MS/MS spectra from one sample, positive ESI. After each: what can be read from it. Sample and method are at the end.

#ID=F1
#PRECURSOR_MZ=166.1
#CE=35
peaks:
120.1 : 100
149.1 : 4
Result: Best ion formula, uncertain: C9H12NO2+. RT 887 s.

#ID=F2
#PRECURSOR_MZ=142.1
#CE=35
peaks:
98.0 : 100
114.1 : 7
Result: Best ion formula, uncertain: C6H12N3O+. A better scan would help confirm this. RT 887 s.

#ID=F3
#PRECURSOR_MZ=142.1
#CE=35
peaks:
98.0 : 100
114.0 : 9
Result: Best ion formula, uncertain: C6H12N3O+. A better scan would help confirm this. RT 885 s.

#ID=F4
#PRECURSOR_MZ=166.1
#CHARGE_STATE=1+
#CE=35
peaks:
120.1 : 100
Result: Composition C9H12NO2+; not identified further. A better scan would help confirm this. RT 895 s.

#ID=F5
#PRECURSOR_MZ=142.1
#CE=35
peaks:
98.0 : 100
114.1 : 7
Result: Best ion formula, uncertain: C6H12N3O+. A better scan would help confirm this. RT 889 s.

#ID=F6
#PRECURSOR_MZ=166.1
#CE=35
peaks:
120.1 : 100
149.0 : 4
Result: Composition C9H12NO2+; not identified further. A better scan would help confirm this. RT 898 s.

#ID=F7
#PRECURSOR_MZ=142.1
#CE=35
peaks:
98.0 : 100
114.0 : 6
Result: Best ion formula, uncertain: C6H12N3O+. A better scan would help confirm this. The spectrum may be mixed. RT 891 s.

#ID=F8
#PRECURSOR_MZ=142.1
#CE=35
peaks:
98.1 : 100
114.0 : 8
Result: Best ion formula, uncertain: C6H12N3O+. A better scan would help confirm this. The spectrum may be mixed. RT 892 s.

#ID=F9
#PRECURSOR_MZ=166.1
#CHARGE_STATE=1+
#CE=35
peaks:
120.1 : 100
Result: Best ion formula, uncertain: C9H12NO2+. A better scan would help confirm this. RT 892 s.

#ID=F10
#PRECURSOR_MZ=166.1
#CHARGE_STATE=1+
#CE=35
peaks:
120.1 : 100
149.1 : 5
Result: Best ion formula, uncertain: C9H12NO2+. A better scan would help confirm this. RT 888 s.

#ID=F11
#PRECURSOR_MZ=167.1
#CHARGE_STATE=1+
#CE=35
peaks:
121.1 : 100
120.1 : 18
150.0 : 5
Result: Best ion formula, uncertain: C9H12NO2+. The selected precursor is its M+1 isotope peak. RT 894 s.

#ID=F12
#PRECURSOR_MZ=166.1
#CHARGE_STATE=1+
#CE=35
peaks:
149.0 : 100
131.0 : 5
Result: Composition C9H12NO2+; not identified further. A better scan would help confirm this. RT 896 s.

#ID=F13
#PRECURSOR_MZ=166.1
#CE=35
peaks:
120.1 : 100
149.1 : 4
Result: Best ion formula, uncertain: C9H12NO2+. RT 885 s.

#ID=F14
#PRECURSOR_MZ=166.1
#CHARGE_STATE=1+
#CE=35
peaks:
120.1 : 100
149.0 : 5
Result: Best ion formula, uncertain: C9H12NO2+. A better scan would help confirm this. RT 893 s.

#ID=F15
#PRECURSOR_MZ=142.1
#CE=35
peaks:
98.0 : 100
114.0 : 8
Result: Best ion formula, uncertain: C6H12N3O+. A better scan would help confirm this. The spectrum may be mixed. RT 897 s.

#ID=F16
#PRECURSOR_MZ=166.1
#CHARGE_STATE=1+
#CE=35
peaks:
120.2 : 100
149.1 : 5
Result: Composition C9H12NO2+; not identified further. A better scan would help confirm this. RT 890 s.

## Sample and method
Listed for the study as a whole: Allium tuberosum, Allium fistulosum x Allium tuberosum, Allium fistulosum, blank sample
Acquired on: LTQ-FT (Thermo Fisher Scientific)
Sample metadata: tissue: leaf; cultivar: Nakamidori; organism: Allium fistulosum x Allium tuberosum
Title: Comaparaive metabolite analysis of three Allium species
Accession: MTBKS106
